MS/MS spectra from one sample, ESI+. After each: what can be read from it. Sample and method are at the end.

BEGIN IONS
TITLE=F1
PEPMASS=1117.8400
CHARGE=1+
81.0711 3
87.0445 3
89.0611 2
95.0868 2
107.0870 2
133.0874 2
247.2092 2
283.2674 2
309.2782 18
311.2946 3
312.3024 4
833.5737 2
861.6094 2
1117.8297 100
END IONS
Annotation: By mass alone: 87.0445 C4H7O2+. tR 429 s.

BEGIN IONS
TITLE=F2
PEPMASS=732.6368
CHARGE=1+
255.2314 12 C16H31O2+
283.2627 100 C18H35O2+
284.2661 19
311.2939 21 C20H39O2+
END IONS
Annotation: Tentative composition C42H86NO8+. Confidence 0.66. tR 395 s.
Ranked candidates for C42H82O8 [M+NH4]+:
CCCCCCCCCCCCCCCC(=O)OCCOCCOCCOCCOCCOC(=O)CCCCCCCCCCCCCCC 0.30
CCCCCCCCCCCCCCCCCC(=O)OCCOCCOCCOCCOCCOC(=O)CCCCCCCCCCCCC (in silico) 0.03
other 0.67

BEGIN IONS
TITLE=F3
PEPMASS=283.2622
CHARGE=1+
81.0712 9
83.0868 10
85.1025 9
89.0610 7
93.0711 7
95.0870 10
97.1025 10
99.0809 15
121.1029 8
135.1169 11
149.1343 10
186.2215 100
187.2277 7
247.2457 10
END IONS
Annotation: By mass alone: 99.0809 C6H11O+. tR 432 s.

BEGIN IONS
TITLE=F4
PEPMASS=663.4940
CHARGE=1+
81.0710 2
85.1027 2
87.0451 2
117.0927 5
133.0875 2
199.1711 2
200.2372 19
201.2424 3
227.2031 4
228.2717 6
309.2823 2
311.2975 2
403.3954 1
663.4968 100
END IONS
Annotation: The ion is C41H68NaO5+. This ion alone may not settle the call. tR 434 s.

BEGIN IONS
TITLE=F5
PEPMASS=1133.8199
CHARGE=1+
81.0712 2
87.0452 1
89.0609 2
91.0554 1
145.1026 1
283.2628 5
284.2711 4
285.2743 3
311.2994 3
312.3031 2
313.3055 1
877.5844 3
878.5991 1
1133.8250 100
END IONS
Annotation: By mass alone: 87.0452 C4H7O2+. tR 425 s.

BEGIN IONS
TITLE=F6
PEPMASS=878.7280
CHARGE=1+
81.0712 6
95.0859 6 C7H11+
269.2471 59 C17H33O2+
270.2504 11
283.2627 100 C18H35O2+
284.2659 20
297.2468 15 C21H31N+•
297.2778 80 C19H37O2+
298.2870 16
311.2938 70 C20H39O2+
312.2971 20
321.2784 19 C21H37O2+
322.2816 4
878.7250 6 C56H96NO6+ (precursor)
END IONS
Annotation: Tentative composition C56H96NO6+. This ion alone may not settle the call. Confidence 0.54. tR 403 s.

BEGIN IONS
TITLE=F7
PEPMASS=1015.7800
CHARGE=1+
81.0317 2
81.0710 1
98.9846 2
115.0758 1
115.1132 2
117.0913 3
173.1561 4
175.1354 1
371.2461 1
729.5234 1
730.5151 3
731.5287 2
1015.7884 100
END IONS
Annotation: By mass alone: 115.0758 C6H11O2+, 81.0710 C6H9+. tR 449 s.

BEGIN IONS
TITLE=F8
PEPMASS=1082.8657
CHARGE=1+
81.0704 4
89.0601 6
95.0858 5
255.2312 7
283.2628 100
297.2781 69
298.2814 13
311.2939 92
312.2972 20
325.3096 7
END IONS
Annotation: By mass alone: 95.0858 C7H11+, 89.0601 C4H9O2+. tR 426 s.

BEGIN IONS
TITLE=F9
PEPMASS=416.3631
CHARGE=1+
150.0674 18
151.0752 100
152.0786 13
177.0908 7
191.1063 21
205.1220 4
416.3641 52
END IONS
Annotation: Formula candidates: C26H46N3O+, score 0.31. tR 408 s.

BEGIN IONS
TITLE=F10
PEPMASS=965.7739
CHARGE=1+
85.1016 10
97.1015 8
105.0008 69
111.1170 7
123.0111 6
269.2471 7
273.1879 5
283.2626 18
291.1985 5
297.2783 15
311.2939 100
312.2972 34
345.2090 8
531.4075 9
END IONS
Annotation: By mass alone: 111.1170 C8H15+, 97.1015 C7H13+, 85.1016 C6H13+. tR 394 s.

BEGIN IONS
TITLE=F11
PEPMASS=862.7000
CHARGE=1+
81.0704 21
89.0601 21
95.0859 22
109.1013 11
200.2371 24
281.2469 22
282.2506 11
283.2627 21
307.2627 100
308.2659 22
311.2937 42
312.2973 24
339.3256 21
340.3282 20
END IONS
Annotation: By mass alone: 109.1013 C8H13+, 95.0859 C7H11+, 89.0601 C4H9O2+, 81.0704 C6H9+. Commonly read as 89.0601 (polyethylene glycol unit), though other structures fit. tR 448 s.

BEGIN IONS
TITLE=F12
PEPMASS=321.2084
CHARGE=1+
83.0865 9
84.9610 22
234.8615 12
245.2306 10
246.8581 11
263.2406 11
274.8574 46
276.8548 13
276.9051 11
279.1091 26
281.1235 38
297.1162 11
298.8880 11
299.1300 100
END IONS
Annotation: By mass alone: 83.0865 C6H11+. tR 479 s.

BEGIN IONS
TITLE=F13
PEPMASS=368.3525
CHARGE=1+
81.0704 7 C6H9+
83.0860 6 C6H11+
95.0859 9 C7H11+
97.1015 5 C7H13+
109.1013 7 C8H13+
123.1168 4 C9H15+
135.1166 5 C10H15+
147.1166 8 C11H15+
161.1323 7 C12H17+
200.2370 33 C13H30N+
201.2405 11
309.2783 100 C20H37O2+ loss of C3H9N
310.2816 26
368.3518 41 C23H46NO2+ (precursor)
END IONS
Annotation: A weak lead: FA 18:1 ester of choline, C23H46NO2, [M]+. Confidence 0.57. tR 464 s.

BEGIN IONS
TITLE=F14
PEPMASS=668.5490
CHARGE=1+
81.0704 71 C6H9+
83.0860 42 C6H11+
93.0703 42 C7H9+
95.0859 73 C7H11+
97.1016 27 C7H13+
109.1014 54 C8H13+
121.1013 40 C9H13+
135.1168 36 C10H15+
283.2628 100 C18H35O2+
311.2939 54 C20H39O2+
339.2888 73 C21H39O3+
493.3871 30 C30H53O5+
533.4182 33
599.5041 32
END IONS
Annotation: Tentative composition C39H74NO7+. tR 389 s.

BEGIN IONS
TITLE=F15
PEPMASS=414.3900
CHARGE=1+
81.0704 28 C6H9+
83.0860 22 C6H11+
85.1017 19 C6H13+
95.0859 55 C7H11+
97.1016 21 C7H13+
109.1014 35 C8H13+
123.1169 16 C9H15+
151.0752 100
177.0908 32
183.1741 16 C12H23O+
191.1064 25
205.1221 18
309.3146 91 C21H41O+
310.3179 26
END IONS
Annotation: Ion C25H52NO3+, likely [M+NH4]+ of C25H48O3; structure open. Confidence 0.80. tR 378 s.

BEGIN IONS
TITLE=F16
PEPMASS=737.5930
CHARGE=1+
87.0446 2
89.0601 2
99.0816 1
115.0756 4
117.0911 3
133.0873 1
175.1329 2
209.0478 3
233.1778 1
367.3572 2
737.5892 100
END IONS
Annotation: By mass alone: 89.0601 C4H9O2+, 87.0446 C4H7O2+. Commonly read as 89.0601 (polyethylene glycol unit), though other structures fit. tR 399 s.

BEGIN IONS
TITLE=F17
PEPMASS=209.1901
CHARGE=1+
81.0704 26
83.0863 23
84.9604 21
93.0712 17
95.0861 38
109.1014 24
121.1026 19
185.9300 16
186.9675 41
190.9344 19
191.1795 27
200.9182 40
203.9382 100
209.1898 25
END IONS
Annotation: Ion C14H25O+, likely [M+H]+ of C14H24O; structure open. tR 504 s.

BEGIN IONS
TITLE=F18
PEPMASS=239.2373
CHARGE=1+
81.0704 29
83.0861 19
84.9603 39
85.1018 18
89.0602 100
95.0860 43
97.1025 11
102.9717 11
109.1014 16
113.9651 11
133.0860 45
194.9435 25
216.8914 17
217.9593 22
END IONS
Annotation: By mass alone: 109.1014 C8H13+, 95.0860 C7H11+, 85.1018 C6H13+, 83.0861 C6H11+, 81.0704 C6H9+. tR 487 s.

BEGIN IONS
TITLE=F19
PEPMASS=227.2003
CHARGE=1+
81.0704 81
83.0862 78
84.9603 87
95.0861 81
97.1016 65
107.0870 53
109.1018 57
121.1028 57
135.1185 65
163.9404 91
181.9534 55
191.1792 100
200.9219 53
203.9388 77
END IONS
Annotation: Neutral losses: 2 H2O to 191.1792. By mass alone: 109.1018 C8H13+, 97.1016 C7H13+, 95.0861 C7H11+, 83.0862 C6H11+, 81.0704 C6H9+. tR 489 s.

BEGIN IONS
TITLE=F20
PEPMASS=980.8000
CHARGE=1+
281.2469 5 C18H33O2+
283.2627 100 C18H35O2+
284.2661 21
309.2782 10 C20H37O2+
311.2939 87 C20H39O2+
312.2971 21
980.8008 6 C54H110NO13+ (precursor)
END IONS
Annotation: Tentatively CCCCCCCCCCCCCCCCCC(=O)OCCOCCOCCOCCOCCOCCOCCOCCOCCOCCOC(=O)CCCCCCCCCCCCCCC or a related isomer (C54H106O13, [M+NH4]+). Confidence 0.52. tR 459 s.
Ranked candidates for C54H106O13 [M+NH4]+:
CCCCCCCCCCCCCCCCCC(=O)OCCOCCOCCOCCOCCOCCOCCOCCOCCOCCOC(=O)CCCCCCCCCCCCCCC 0.40
other 0.60

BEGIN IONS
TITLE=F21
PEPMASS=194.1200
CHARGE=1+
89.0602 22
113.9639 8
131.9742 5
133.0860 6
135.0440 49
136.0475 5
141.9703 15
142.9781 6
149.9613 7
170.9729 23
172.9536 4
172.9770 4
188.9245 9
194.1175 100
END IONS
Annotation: The ion is C11H16NO2+. tR 497 s.

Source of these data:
Species: Homo sapiens
MS platform: Q Exactive
Preparation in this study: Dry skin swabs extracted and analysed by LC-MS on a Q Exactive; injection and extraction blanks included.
Time: 10 days since placement
Clinical group: post rupture
Material: skin swab, left hip (dry swab)
Data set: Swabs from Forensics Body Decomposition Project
